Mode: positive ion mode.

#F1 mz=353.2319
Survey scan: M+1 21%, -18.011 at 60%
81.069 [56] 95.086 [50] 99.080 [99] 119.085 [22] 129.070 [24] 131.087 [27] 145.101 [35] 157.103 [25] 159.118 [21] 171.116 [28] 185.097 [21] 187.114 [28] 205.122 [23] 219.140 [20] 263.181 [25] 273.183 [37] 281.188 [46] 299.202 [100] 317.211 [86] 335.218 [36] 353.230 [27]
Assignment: The ion is C20H33O5+. Retention 588 s. CE 32.
Assigned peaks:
- 81.069 = C6H9+
- 95.086 = C7H11+
- 99.080 = C6H11O+
- 119.085 = C9H11+
- 129.070 = C10H9+
- 145.101 = C11H13+
- 171.116 = C13H15+ (loss of C7H18O5)
- 185.097 = C13H13O+ (loss of C7H20O4)
- 205.122 = C13H17O2+ (loss of C7H16O3)
- 317.211 = C20H29O3+ (loss of 2 H2O)
- 353.230 = C20H33O5+ (precursor)
Structure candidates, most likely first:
- 0.13 15-keto Prostaglandin E1, CCCCCC(=O)C=CC1C(O)CC(=O)C1CCCCCCC(=O)O as [M+H]+
- 0.12 CC(O)CCCC(O)C=CC1C=CC(=O)C1CCCCCCC(=O)O as [M+H]+
- 0.06 20-hydroxy prostaglandin A1, O=C(O)CCCCCCC1C(=O)C=CC1C=CC(O)CCCCCO as [M+H]+
- 0.05 19R-Hydroxy-PGE1, CC(O)CCCC(O)C=CC1C(O)CC(=O)C1CCCCCCC(=O)O as [M+H-H2O]+
- 0.05 CCCCCC(=O)C=CC1CC(O)C(=O)C1CCCCCCC(=O)O as [M+H]+
- 0.59 none of these

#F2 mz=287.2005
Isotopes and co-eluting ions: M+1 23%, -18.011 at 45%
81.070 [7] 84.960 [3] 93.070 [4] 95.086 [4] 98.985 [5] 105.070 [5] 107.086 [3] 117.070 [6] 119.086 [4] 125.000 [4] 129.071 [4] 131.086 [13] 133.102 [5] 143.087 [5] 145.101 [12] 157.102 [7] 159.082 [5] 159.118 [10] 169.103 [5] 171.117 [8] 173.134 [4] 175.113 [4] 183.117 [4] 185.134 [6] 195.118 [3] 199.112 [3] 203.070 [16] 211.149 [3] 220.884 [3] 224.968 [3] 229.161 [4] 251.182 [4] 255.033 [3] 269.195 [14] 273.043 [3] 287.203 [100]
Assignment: By mass alone: 171.117 C13H15+, 145.101 C11H13+, 133.102 C10H13+, 131.086 C10H11+, 119.086 C9H11+, 117.070 C9H9+, 107.086 C8H11+, 105.070 C8H9+, 95.086 C7H11+, 93.070 C7H9+, 81.070 C6H9+. Retention 589 s. CE 32.

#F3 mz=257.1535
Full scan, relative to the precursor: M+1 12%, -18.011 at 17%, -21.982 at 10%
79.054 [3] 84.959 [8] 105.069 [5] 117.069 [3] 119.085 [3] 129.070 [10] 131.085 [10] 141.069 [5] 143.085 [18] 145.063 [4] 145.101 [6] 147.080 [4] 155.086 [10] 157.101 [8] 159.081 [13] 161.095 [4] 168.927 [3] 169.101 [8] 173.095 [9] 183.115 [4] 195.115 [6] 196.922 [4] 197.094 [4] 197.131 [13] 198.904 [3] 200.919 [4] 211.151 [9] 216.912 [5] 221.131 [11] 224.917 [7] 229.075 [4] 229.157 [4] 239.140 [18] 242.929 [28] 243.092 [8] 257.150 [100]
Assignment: By mass alone: 169.101 C13H13+, 157.101 C12H13+, 155.086 C12H11+, 145.101 C11H13+, 143.085 C11H11+, 131.085 C10H11+, 129.070 C10H9+, 105.069 C8H9+, 79.054 C6H7+. Retention 589 s. CE 32.

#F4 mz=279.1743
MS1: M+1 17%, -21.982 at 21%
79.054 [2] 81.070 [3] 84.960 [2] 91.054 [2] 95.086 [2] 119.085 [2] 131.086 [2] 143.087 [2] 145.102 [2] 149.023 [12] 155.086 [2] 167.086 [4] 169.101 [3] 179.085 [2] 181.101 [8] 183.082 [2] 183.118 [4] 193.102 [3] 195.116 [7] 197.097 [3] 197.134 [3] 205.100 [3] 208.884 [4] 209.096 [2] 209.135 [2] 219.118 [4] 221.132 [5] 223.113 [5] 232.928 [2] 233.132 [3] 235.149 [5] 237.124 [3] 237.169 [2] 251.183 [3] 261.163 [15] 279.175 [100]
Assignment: The ion is C20H23O+. Retention 589 s. CE 32.
Assigned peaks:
- 79.054 = C6H7+
- 81.070 = C6H9+ (loss of C14H14O)
- 91.054 = C7H7+ (loss of C13H16O)
- 95.086 = C7H11+ (loss of C13H12O)
- 119.085 = C9H11+ (loss of C11H12O)
- 131.086 = C10H11+ (loss of C10H12O)
- 143.087 = C11H11+ (loss of C9H12O)
- 145.102 = C11H13+ (loss of C9H10O)
- 155.086 = C12H11+ (loss of C8H12O)
- 167.086 = C13H11+ (loss of C7H12O)
- 169.101 = C13H13+ (loss of C7H10O)
- 179.085 = C14H11+ (loss of C6H12O)
- 181.101 = C14H13+ (loss of C6H10O)
- 183.118 = C14H15+ (loss of C6H8O)
- 195.116 = C15H15+ (loss of C5H8O)
- 209.096 = C15H13O+ (loss of C5H10)
- 219.118 = C17H15+ (loss of C3H8O)
- 221.132 = C17H17+ (loss of C3H6O)
- 223.113 = C16H15O+ (loss of C4H8)
- 233.132 = C18H17+ (loss of C2H6O)
- 235.149 = C18H19+ (loss of C2H4O)
- 279.175 = C20H23O+ (precursor)

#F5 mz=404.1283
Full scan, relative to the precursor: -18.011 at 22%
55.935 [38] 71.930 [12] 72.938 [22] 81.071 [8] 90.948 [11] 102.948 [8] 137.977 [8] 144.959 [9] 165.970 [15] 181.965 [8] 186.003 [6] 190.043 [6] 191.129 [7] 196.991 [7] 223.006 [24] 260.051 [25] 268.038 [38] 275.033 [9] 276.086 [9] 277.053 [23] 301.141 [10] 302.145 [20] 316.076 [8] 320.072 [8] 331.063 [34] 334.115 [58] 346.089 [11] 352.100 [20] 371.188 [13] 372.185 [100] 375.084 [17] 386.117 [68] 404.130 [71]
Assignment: Likely iron adduct ion: FeC17H31NO4Cl+. Retention 589 s. CE 32.

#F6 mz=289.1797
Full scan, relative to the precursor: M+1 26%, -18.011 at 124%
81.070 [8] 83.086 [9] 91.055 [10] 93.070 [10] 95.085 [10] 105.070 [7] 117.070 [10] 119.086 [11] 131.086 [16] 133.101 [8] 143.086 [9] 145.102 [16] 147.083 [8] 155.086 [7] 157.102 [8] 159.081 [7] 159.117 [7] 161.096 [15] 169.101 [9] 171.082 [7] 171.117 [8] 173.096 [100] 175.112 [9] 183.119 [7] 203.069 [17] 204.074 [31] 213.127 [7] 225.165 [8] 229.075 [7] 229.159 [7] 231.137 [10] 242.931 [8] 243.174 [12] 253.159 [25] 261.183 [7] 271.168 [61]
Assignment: Precursor loses 2 H2O to 253.159, CH2O2 to 243.174. By mass alone: 171.117 C13H15+, 169.101 C13H13+, 159.117 C12H15+, 155.086 C12H11+, 145.102 C11H13+, 143.086 C11H11+, 133.101 C10H13+, 131.086 C10H11+, 117.070 C9H9+, 105.070 C8H9+, 95.085 C7H11+, 93.070 C7H9+, 91.055 C7H7+, 83.086 C6H11+, 81.070 C6H9+. Retention 589 s. CE 32.

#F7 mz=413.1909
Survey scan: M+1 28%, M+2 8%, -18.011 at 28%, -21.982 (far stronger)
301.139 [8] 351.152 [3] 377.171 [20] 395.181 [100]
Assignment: Precursor loses H2O to 395.181, 2 H2O to 377.171. Retention 589 s. CE 32.

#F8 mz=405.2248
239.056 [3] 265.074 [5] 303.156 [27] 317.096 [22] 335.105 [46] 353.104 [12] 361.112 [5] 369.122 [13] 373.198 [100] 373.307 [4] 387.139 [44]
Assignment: Ion formula probably C21H34NaO6+. The spectrum may be mixed. Retention 589 s. CE 32.

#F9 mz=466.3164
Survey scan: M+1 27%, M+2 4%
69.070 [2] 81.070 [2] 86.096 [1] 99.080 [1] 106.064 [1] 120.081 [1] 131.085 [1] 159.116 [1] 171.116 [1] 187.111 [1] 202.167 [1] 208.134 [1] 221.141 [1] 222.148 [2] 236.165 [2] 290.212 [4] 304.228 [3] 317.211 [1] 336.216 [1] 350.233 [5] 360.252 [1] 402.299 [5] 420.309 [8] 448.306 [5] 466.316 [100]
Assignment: The ion is C26H44NO6+. Retention 590 s. CE 32.
Assigned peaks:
- 69.070 = C5H9+
- 81.070 = C6H9+
- 86.096 = C5H12N+
- 99.080 = C6H11O+
- 106.064 = C7H8N+
- 120.081 = C8H10N+
- 131.085 = C10H11+
- 159.116 = C12H15+
- 171.116 = C13H15+
- 187.111 = C13H15O+
- 208.134 = C12H18NO2+
- 222.148 = C13H20NO2+
- 236.165 = C14H22NO2+
- 290.212 = C18H28NO2+ (loss of C8H16O4)
- 304.228 = C19H30NO2+ (loss of C7H14O4)
- 317.211 = C20H29O3+ (loss of C6H15NO3)
- 336.216 = C19H30NO4+ (loss of C7H14O2)
- 350.233 = C20H32NO4+ (loss of C6H12O2)
- 360.252 = C22H34NO3+ (loss of C4H10O3)
- 448.306 = C26H42NO5+ (loss of H2O)
- 466.316 = C26H44NO6+ (precursor)

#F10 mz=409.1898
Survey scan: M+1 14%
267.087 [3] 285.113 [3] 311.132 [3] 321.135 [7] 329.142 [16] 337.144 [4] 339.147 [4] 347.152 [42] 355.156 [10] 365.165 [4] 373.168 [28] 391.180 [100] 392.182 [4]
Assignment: Reads as metal adduct ion. Retention 590 s. CE 32.

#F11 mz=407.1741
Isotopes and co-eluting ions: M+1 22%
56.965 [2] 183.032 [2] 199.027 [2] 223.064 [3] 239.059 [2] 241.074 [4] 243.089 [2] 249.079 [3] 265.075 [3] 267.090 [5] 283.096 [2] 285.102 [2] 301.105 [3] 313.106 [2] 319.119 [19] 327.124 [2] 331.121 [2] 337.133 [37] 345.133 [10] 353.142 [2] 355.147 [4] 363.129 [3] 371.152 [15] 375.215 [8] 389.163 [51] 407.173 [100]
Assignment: Formula candidates: C19H24FN4O5+, score 0.16. Precursor loses H2O to 389.163, 2 H2O to 371.152. Retention 590 s. CE 32.

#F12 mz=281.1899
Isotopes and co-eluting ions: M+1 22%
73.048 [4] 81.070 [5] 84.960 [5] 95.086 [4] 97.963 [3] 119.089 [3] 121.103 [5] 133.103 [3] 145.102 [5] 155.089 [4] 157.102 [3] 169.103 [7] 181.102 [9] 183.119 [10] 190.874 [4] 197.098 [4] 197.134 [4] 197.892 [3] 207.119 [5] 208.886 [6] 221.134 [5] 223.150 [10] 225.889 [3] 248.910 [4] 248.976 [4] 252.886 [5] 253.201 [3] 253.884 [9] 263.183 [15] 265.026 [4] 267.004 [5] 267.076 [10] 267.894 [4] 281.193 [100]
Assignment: By mass alone: 95.086 C7H11+, 81.070 C6H9+. Retention 590 s. CE 32.

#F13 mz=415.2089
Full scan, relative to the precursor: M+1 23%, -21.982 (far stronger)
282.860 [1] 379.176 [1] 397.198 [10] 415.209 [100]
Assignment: Ion formula probably C22H32NaO6+. Retention 590 s. CE 32.
Assigned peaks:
- 397.198 = C22H30NaO5+ (loss of H2O)
- 415.209 = C22H32NaO6+ (precursor)

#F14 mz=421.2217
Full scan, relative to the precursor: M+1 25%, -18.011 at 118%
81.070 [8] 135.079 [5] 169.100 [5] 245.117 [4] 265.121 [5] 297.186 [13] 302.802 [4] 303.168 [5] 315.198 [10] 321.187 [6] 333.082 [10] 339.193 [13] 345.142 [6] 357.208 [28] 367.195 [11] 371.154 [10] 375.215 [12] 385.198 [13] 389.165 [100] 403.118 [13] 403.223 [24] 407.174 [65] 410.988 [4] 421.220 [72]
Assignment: Precursor loses CH2O2 to 375.215. By mass alone: 81.070 C6H9+. Retention 590 s. CE 32.

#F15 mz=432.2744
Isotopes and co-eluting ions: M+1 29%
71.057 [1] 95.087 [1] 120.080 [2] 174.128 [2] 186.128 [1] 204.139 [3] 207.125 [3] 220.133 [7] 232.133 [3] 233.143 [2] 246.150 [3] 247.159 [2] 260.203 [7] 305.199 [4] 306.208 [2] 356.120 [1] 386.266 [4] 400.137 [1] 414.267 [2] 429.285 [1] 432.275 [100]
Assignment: Ion formula probably C25H38NO5+. Retention 590 s. CE 32.
Assigned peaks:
- 120.080 = C8H10N+
- 174.128 = C12H16N+
- 186.128 = C13H16N+
- 204.139 = C13H18NO+
- 207.125 = C12H17NO2+•
- 220.133 = C13H18NO2+
- 232.133 = C14H18NO2+
- 246.150 = C15H20NO2+ (loss of C10H18O3)
- 305.199 = C18H27NO3+•
- 432.275 = C25H38NO5+ (precursor)

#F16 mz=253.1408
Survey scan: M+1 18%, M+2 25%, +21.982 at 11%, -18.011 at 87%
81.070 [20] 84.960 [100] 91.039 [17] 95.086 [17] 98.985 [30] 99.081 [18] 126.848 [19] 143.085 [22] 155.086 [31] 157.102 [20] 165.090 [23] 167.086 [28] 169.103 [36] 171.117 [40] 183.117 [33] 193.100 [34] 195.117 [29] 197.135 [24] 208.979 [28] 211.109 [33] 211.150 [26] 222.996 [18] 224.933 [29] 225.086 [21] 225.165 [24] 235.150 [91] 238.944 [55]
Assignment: Reads as inorganic or metal-containing ion. A better scan would help confirm this. Retention 590 s. CE 32.

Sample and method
Organism or sample type: Homo sapiens
Instrument: Thermo Q Exactive HF-X Orbitrap
This injection: material: seminal plasma; birth outcome: Not-live birth; clinical group: normal semen quality; chromatography: Reversed phase; Acquity UPLC HSS T3 C18 (100 x 2.1mm, 1.8um); seminal quality: NSQ
Data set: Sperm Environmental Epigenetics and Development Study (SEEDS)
